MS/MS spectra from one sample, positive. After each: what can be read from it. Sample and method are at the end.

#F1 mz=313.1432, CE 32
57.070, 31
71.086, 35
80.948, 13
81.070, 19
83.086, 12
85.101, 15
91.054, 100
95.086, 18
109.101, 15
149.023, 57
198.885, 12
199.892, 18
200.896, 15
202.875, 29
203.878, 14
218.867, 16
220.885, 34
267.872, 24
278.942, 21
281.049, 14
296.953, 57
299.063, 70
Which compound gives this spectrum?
Fragments with one fitting formula: 109.101 C8H13+, 95.086 C7H11+, 91.054 C7H7+, 85.101 C6H13+, 83.086 C6H11+, 81.070 C6H9+, 71.086 C5H11+, 57.070 C4H9+. No formula scored well. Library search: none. The spectrum may be mixed. RT 17.0 min.

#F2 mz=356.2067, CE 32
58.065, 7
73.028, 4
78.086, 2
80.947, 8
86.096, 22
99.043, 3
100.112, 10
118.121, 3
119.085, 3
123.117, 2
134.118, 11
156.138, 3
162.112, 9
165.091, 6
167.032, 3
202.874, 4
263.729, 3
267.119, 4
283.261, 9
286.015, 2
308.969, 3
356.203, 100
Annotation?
Fragments with one fitting formula: 134.118 C6H16NO2+, 123.117 C9H15+, 119.085 C9H11+, 100.112 C6H14N+, 86.096 C5H12N+, 73.028 C3H5O2+, 58.065 C3H8N+. Candidate ion formulas, none certain: C18H30NO6+, score 0.45. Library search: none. RT 16.9 min.

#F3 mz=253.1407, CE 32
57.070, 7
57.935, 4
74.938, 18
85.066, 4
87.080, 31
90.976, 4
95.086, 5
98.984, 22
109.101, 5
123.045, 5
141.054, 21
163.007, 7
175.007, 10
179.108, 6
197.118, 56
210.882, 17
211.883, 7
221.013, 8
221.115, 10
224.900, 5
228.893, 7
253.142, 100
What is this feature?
Ion formula probably C12H22NaO4+. Estimated probability 0.64. The spectrum may be mixed. RT 17.0 min.
Peak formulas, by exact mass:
  m/z 57.070 C4H9+
  m/z 85.066 C5H9O+
  m/z 87.080 C5H11O+
  m/z 95.086 C7H11+
  m/z 109.101 C8H13+
  m/z 123.045 C7H7O2+
  m/z 141.054 C7H9O3+
  m/z 197.118 C11H17O3+ (CH5NaO lost)
  m/z 221.115 C11H18NaO3+ (CH4O lost)
  m/z 253.142 C12H22NaO4+ precursor
Candidates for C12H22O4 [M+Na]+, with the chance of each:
  Dodecanedioic acid, O=C(O)CCCCCCCCCCC(=O)O: 39%
  not listed: 61%

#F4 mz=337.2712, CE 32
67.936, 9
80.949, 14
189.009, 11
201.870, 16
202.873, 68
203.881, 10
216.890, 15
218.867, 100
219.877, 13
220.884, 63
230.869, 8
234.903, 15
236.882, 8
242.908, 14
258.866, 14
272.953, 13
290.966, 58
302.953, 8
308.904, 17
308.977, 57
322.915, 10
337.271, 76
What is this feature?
Composition C19H38NaO3+; not identified further. May be an in-source fragment. Much of the strong signal is not assigned to this ion. The spectrum may be mixed. RT 16.9 min.

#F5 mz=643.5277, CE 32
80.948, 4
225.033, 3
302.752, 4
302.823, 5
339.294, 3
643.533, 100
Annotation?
Reads as inorganic or metal-containing ion. Estimated probability 0.65. RT 17.0 min.

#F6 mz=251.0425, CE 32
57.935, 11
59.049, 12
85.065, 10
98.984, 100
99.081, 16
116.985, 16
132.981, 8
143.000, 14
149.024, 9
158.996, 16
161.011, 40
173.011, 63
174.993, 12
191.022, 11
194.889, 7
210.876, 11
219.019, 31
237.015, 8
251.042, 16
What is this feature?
Fragments with one fitting formula: 99.081 C6H11O+, 85.065 C5H9O+, 59.049 C3H7O+. Candidate ion formulas, none certain: C7H12N2O6P+, score 0.21. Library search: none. The spectrum may be mixed. RT 16.9 min.

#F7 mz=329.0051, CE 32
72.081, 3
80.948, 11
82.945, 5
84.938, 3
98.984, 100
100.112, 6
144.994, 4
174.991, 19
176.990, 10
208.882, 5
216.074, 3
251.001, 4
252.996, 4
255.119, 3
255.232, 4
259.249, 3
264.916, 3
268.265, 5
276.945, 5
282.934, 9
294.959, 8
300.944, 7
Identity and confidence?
Reads as inorganic or metal-containing ion. Estimated probability 0.80. The spectrum may be mixed. RT 16.9 min.

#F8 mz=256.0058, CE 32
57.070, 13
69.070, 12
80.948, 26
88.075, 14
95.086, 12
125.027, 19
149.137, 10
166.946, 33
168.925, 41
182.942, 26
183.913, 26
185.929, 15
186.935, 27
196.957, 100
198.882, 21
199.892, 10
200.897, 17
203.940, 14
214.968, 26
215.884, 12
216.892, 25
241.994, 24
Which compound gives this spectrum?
Reads as inorganic or metal-containing ion. Estimated probability 0.80. RT 16.9 min.

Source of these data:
Species: Homo sapiens
Mass spectrometer: Thermo Q Exactive HF-X Orbitrap
Preparation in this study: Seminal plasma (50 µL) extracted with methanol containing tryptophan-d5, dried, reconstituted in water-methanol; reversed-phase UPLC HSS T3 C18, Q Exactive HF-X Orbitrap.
Birth outcome: Live birth
Material: seminal plasma
Clinical group: normal semen quality
Run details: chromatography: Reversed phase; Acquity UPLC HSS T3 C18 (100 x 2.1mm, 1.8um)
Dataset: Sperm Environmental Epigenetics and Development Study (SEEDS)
